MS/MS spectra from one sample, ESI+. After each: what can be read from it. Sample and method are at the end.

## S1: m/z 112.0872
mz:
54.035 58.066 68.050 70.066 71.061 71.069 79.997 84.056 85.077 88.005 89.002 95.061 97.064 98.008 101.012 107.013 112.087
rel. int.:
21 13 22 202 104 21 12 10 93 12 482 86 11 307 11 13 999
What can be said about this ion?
Ion C5H10N3+, likely [M+H]+ of C5H9N3; structure open. RT 567 s.

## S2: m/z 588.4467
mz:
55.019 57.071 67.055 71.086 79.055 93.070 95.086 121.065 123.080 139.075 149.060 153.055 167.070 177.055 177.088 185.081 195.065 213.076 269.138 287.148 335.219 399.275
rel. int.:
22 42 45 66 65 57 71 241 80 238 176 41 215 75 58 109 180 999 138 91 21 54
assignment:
- [C4H9+] [C5H7+] [C5H11+] [C6H7+] [C7H9+] [C7H11+] [C8H9O+] [C8H11O+] [C8H11O2+] [C9H9O2+] [C8H9O3+] [C9H11O3+] [C10H9O3+] - [C9H13O4+] [C10H11O4+] [C10H13O5+] [C14H21O5+] [C14H23O6+] - [C22H39O6+]
What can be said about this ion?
Ion C32H62NO8+, likely [M+NH4]+ of C32H58O8; structure open. Estimated probability 0.86. RT 567 s.
Structure candidates for C32H58O8 [M+NH4]+, most likely first: tris(2-ethylhexyl) 2-acetyloxypropane-1,2,3-tricarboxylate, CCCCC(CC)COC(=O)CC(CC(=O)OCC(CC)CCCC)(OC(C)=O)C(=O)OCC(CC)CCCC, p=0.27; other, p=0.73

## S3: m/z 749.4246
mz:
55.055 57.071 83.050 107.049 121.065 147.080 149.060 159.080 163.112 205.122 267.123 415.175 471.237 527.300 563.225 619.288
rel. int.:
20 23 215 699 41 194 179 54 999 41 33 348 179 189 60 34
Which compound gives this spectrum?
By mass alone: 107.049 C7H7O+, 83.050 C5H7O+. Tentative formulas, best first: C37H66O13P+, score 0.48. RT 567 s.

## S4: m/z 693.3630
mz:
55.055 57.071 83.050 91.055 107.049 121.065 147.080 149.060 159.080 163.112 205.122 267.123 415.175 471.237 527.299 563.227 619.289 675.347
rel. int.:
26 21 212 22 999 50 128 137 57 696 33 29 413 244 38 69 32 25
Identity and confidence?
Tentative formulas, best first: C40H53O10+, score 0.66. Top candidate: [M+H]+ of C40H52O10. If C40H53O10+: peaks explained: 563.227 C32H35O9+, 471.237 C27H35O7+, 415.175 C23H27O7+, 163.112 C11H15O+, 159.080 C11H11O+, 149.060 C9H9O2+, 147.080 C10H11O+, 121.065 C8H9O+, 107.049 C7H7O+, 83.050 C5H7O+. RT 568 s.

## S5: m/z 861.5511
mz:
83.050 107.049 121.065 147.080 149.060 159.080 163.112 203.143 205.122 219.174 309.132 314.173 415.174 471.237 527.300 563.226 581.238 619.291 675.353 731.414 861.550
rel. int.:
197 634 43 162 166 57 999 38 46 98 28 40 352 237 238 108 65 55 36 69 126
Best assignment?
By mass alone: 107.049 C7H7O+, 83.050 C5H7O+. RT 569 s.

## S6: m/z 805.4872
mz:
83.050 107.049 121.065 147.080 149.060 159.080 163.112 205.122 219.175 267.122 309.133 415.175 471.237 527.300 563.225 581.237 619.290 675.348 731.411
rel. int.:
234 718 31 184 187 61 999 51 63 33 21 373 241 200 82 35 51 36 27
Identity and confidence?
By mass alone: 107.049 C7H7O+, 83.050 C5H7O+. RT 568 s.

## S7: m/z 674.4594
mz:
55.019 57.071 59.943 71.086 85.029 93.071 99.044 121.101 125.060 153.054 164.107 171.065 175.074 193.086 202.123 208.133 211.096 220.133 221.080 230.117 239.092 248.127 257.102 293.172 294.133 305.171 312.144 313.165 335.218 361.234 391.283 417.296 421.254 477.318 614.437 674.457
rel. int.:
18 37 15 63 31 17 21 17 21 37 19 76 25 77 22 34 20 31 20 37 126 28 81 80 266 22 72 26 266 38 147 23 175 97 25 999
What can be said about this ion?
By mass alone: 121.101 C9H13+, 99.044 C5H7O2+, 93.071 C7H9+, 85.029 C4H5O2+, 71.086 C5H11+, 57.071 C4H9+, 55.019 C3H3O+. RT 567 s.

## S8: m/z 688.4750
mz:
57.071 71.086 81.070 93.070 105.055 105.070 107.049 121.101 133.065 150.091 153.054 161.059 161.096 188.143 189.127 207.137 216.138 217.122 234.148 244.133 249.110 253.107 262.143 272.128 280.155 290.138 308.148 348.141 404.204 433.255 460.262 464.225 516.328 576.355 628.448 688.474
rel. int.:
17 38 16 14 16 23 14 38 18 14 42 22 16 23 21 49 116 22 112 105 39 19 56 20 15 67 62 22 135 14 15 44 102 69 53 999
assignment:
[C4H9+] [C5H11+] [C6H9+] [C7H9+] [C4H9O3+] [C8H9+] [C7H7O+] [C9H13+] [C9H9O+] [C9H12NO+] [C8H9O3+] [C10H9O2+] [C11H13O+] [C13H18N+] [C13H17O+] - [C14H18NO+] [C14H17O2+] [C14H20NO2+] [C15H18NO2+] [C12H18NaO4+] [C13H17O5+] [C13H21NNaO3+] [C16H18NO3+] [C15H22NO4+] [C14H21NNaO4+] [C14H23NNaO5+] [C16H23NNaO6+] [C20H31NNaO6+] [C23H38NaO6+] - [C22H35NNaO8+] [C28H47NNaO6+] - - [C38H67NNaO8+ (precursor)]
Which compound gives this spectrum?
Tentative composition C38H67NNaO8+. Another ion of the same compound would help confirm this. Estimated probability 0.54. RT 569 s.

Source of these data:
Acquired on: Q Exactive Plus
Preparation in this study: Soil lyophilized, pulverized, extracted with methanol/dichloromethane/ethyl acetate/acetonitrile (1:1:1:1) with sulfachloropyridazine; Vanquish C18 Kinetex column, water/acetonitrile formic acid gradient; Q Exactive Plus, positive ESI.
Setting: city: Saint Petersburg
Method: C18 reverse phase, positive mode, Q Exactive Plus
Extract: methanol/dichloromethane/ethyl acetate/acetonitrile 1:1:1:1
State: FL
Material: backyard soil
Data set: Universtiy of Oklahoma USA soils 2019
MassIVE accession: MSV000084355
